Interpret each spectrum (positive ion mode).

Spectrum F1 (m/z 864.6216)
(341.157, 3.15),(478.281, 7.65),(479.311, 2.82),(524.251, 15.30) C23H42NO10S+,(525.292, 5.89),(526.321, 2.84),(607.394, 3.66),(608.280, 11.36),(667.443, 2.15),(679.426, 4.09),(712.525, 2.34),(752.537, 3.53),(779.509, 7.39),(780.732, 2.75),(804.423, 29.37),(805.350, 14.10),(806.544, 100.00) C42H80NO11S+ (C4H10 lost),(807.562, 2.02),(818.532, 6.41),(829.644, 2.17),(834.215, 2.56),(843.049, 2.87),(846.769, 5.21),(847.538, 3.99),(848.746, 2.32)
What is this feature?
Best ion formula, uncertain: C46H90NO11S+. A better scan would help confirm this. Estimated probability 0.70. RT 17.3 min.

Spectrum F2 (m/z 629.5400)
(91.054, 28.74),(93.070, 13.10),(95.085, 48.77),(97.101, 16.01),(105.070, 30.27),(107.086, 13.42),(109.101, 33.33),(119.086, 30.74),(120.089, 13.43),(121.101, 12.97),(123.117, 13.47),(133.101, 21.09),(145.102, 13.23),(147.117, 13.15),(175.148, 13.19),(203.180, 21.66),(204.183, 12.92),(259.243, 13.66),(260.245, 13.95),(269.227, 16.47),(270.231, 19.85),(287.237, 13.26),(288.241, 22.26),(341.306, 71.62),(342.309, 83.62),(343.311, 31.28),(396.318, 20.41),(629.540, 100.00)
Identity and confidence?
Small ions: 147.117 C11H15+, 133.101 C10H13+, 123.117 C9H15+, 121.101 C9H13+, 119.086 C9H11+, 109.101 C8H13+, 107.086 C8H11+, 105.070 C8H9+, 97.101 C7H13+, 95.085 C7H11+, 93.070 C7H9+, 91.054 C7H7+. Possible markers: 91.054 (benzyl or tropylium). RT 16.8 min.

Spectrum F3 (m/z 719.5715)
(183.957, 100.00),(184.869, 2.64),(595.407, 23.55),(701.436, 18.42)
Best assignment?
Best ion formula, uncertain: C39H80N2O7P+. A better scan would help confirm this. RT 17.5 min.

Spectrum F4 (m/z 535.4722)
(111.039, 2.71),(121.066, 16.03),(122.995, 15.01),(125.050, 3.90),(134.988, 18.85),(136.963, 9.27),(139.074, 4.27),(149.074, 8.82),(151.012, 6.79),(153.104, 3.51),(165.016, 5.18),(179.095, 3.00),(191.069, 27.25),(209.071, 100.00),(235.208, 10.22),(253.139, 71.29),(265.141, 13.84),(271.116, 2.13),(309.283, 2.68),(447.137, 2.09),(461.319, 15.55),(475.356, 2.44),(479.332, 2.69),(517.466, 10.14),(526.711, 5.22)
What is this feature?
Ion formula C34H63O4+; adduct and structure open. A better scan would help confirm this. Much of the strong signal is not assigned to this ion. RT 17.9 min.

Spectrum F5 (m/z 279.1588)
(149.024, 100.00) C8H5O3+
What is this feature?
Tentatively Dibutyl phthalate, CCCCOC(=O)c1ccccc1C(=O)OCCCC or a related isomer (C16H22O4, [M+H]+). Likely class: Benzene and substituted derivatives. Estimated probability 0.52. RT 18.0 min.
Possible structures for C16H22O4 [M+H]+ (probability): Dibutyl phthalate, CCCCOC(=O)c1ccccc1C(=O)OCCCC: 0.52 | Diisobutyl phthalate, CC(C)COC(=O)c1ccccc1C(=O)OCC(C)C: 0.07 | MEHP, CCCCC(CC)COC(=O)c1ccccc1C(=O)O: 0.05 | none of these: 0.36

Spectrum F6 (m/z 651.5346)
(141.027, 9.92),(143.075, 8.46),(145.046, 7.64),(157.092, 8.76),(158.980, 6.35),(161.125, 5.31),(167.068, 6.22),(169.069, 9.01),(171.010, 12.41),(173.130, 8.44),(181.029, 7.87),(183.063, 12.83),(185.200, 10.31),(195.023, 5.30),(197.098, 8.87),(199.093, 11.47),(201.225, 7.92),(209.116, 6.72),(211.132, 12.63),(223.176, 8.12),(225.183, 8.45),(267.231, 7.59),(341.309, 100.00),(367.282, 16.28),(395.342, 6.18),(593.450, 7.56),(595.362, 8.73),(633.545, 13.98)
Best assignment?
Ion formula C43H71O4+; adduct and structure open. A better scan would help confirm this. Much of the strong signal is not assigned to this ion. RT 16.5 min.

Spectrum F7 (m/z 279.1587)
(137.096, 2.11),(149.023, 100.00) C8H5O3+
Which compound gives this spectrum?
Tentatively Dibutyl phthalate, CCCCOC(=O)c1ccccc1C(=O)OCCCC or a related isomer (C16H22O4, [M+H]+). Likely class: Benzene and substituted derivatives. Estimated probability 0.52. RT 17.4 min.
Possible structures for C16H22O4 [M+H]+ (probability): Dibutyl phthalate, CCCCOC(=O)c1ccccc1C(=O)OCCCC: 0.52 | Diisobutyl phthalate, CC(C)COC(=O)c1ccccc1C(=O)OCC(C)C: 0.07 | MEHP, CCCCC(CC)COC(=O)c1ccccc1C(=O)O: 0.05 | none of these: 0.36

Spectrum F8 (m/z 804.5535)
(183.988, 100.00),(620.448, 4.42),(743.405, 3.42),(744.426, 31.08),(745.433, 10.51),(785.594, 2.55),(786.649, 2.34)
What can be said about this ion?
Best ion formula, uncertain: C46H79NO8P+. A better scan would help confirm this. RT 17.0 min.

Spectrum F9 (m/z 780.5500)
(183.964, 100.00) C2H3NO7P+,(596.508, 11.41),(597.521, 5.19) C38H70NaO3+,(600.623, 2.91),(719.412, 6.03),(720.434, 75.44),(721.418, 30.66),(762.609, 2.16)
Annotation?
Best ion formula, uncertain: C42H80NNaO8P+. Estimated probability 0.56. RT 17.9 min.

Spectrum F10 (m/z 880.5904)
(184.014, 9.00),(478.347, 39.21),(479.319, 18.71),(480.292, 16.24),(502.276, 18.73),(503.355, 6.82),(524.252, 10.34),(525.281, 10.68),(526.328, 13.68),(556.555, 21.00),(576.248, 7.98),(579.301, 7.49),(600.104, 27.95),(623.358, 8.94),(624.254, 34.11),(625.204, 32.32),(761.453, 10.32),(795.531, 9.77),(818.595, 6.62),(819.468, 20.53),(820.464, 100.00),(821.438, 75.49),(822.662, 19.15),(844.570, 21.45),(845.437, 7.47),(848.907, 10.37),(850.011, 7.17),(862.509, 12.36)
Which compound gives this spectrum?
Best ion formula, uncertain: C45H87NO13P+. Much of the strong signal is not assigned to this ion. RT 17.2 min.

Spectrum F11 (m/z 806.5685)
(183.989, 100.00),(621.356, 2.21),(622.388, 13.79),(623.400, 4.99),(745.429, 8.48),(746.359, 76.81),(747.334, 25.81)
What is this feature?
Best ion formula, uncertain: C46H81NO8P+. RT 17.6 min.

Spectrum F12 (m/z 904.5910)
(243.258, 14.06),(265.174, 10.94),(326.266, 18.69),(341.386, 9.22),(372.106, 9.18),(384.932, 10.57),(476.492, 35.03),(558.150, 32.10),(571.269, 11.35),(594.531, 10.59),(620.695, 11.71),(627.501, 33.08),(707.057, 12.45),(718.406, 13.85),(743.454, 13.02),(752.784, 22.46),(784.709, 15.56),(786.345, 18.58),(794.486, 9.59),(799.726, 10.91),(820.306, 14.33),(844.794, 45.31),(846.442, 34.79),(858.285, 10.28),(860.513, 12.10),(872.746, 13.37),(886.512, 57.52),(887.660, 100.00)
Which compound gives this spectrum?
Best ion formula, uncertain: C47H87NO13P+. A better scan would help confirm this. Much of the strong signal is not assigned to this ion. RT 16.9 min.

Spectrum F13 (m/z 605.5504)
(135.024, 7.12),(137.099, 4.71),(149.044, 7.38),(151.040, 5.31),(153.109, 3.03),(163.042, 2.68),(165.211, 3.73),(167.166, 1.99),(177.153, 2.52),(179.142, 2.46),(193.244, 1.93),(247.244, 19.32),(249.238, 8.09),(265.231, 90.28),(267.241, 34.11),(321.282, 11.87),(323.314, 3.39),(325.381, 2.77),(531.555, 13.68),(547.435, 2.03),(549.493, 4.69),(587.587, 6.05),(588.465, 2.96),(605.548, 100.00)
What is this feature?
Ion formula C39H73O4+; adduct and structure open. A better scan would help confirm this. Much of the strong signal is not assigned to this ion. RT 18.5 min.

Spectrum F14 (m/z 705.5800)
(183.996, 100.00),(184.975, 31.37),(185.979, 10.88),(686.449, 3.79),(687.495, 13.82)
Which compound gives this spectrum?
Best ion formula, uncertain: C40H82O7P+. A better scan would help confirm this. Much of the strong signal is not assigned to this ion. RT 18.4 min.

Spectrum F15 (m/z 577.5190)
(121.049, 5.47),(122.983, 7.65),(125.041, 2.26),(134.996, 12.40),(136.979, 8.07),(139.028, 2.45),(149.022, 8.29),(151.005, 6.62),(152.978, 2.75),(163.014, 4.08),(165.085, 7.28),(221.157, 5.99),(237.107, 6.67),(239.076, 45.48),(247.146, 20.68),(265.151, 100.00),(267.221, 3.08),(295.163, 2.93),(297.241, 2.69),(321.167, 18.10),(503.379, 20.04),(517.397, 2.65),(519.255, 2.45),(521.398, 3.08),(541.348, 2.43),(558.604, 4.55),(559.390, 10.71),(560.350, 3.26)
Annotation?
Ion formula C37H69O4+; adduct and structure open. A better scan would help confirm this. Much of the strong signal is not assigned to this ion. RT 16.5 min.

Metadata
Organism or sample type: Homo sapiens
Instrument: LTQ Velos ETD
Clinical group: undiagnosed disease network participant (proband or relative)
Material: blood plasma
Method: LC-MS/MS lipidomics, positive mode
Project: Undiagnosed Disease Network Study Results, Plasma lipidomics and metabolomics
